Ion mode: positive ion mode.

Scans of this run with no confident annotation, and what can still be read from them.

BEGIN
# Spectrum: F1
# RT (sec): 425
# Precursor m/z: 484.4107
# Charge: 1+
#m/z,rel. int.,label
72.0811,77,C4H10N+
86.0965,13,C5H12N+
104.1070,59,C5H14NO+
114.0915,41,C6H12NO+
155.0104,5,
157.1337,100,C8H17N2O+
158.1371,4,
175.1443,66,C8H19N2O2+
282.2787,8,C18H36NO+
310.2737,9,C19H36NO2+
466.4005,16,C27H52N3O3+ (loss of H2O)
END
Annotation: Tentative composition C27H54N3O4+. Confidence 0.75.

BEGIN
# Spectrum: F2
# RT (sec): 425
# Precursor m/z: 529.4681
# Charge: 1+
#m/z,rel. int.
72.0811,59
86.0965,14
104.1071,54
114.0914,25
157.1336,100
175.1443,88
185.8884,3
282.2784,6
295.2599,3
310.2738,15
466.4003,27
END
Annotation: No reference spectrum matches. Formula candidates: C29H61N4O4+ (score 0.25, explains 92%). Fragments with one fitting formula: 157.1336 C8H17N2O+, 114.0914 C6H12NO+, 104.1071 C5H14NO+, 86.0965 C5H12N+, 72.0811 C4H10N+. Often a marker: 104.1071 (choline); isomers are possible.

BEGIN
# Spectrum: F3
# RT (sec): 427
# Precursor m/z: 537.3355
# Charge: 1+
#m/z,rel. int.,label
69.0703,8,C5H9+
74.0604,76,C3H8NO+
81.0702,16,C6H9+
93.0699,7,C7H9+
95.0857,27,C7H11+
99.9623,6,
109.1013,10,C8H13+
116.0707,49,C5H10NO2+
121.1011,10,C9H13+
122.0271,41,C3H8NO2S+
144.0656,100,C6H10NO3+
145.0861,27,C7H13O3+
149.1330,6,C11H17+
217.1960,8,C16H25+
242.1498,7,
261.1866,7,
343.2219,10,
END
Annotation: C29H49N2O5S+; most likely C29H48N2O5S as [M+H]+. No structure assigned. Confidence 0.83.

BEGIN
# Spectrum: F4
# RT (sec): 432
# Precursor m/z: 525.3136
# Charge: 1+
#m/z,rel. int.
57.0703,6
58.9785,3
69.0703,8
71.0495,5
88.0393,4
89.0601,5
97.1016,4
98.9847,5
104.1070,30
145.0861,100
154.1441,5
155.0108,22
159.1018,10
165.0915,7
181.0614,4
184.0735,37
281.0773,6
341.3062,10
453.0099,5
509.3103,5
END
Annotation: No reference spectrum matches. No confident formula. Fragments with one fitting formula: 159.1018 C8H15O3+, 145.0861 C7H13O3+, 104.1070 C5H14NO+, 89.0601 C4H9O2+, 71.0495 C4H7O+, 69.0703 C5H9+, 57.0703 C4H9+. Often a marker: 104.1070 (choline); isomers are possible.

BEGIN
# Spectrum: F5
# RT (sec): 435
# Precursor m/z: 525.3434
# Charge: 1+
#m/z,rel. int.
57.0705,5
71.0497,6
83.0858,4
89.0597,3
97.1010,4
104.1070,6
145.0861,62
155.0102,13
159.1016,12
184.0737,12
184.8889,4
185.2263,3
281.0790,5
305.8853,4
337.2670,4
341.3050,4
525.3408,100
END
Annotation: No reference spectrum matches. No confident formula. Fragments with one fitting formula: 159.1016 C8H15O3+, 145.0861 C7H13O3+, 104.1070 C5H14NO+, 97.1010 C7H13+, 83.0858 C6H11+, 71.0497 C4H7O+, 57.0705 C4H9+.

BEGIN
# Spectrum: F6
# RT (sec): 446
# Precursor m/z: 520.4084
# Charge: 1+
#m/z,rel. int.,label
105.0699,40,C8H9+
119.0493,6,C8H7O+
121.0648,2,C8H9O+
249.1123,3,C14H17O4+
317.2072,4,
389.3135,2,C22H42N2NaO2+
520.4086,100,C28H55N3NaO4+ (precursor)
END
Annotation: Tentative composition C28H55N3NaO4+. This ion alone may not settle the call. Confidence 0.79.

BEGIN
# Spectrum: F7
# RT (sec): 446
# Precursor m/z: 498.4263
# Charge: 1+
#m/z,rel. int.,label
57.0703,8,C4H9+
71.0859,7,C5H11+
72.0810,69,C4H10N+
75.0443,17,C3H7O2+
85.1013,6,C6H13+
86.0964,13,C5H12N+
90.9766,7,
97.1014,5,C7H13+
98.9843,55,
104.1070,51,C5H14NO+
114.0916,25,C6H12NO+
155.0104,48,
156.0137,3,
157.1337,100,C8H17N2O+
158.9643,7,
173.0211,25,
175.1442,66,C8H19N2O2+
226.9517,3,
229.0469,7,
296.2941,9,C19H38NO+
324.2896,6,C20H38NO2+
480.4160,15,C28H54N3O3+ (loss of H2O)
END
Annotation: Tentative composition C28H56N3O4+. Confidence 0.80.

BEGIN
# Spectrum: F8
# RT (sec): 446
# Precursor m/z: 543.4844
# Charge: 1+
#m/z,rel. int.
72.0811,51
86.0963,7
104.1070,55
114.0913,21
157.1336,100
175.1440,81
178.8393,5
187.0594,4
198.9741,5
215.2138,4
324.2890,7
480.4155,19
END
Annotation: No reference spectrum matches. Formula candidates: C30H63N4O4+ (score 0.16, explains 89%). Fragments with one fitting formula: 157.1336 C8H17N2O+, 114.0913 C6H12NO+, 104.1070 C5H14NO+, 86.0963 C5H12N+, 72.0811 C4H10N+. Often a marker: 104.1070 (choline); isomers are possible.
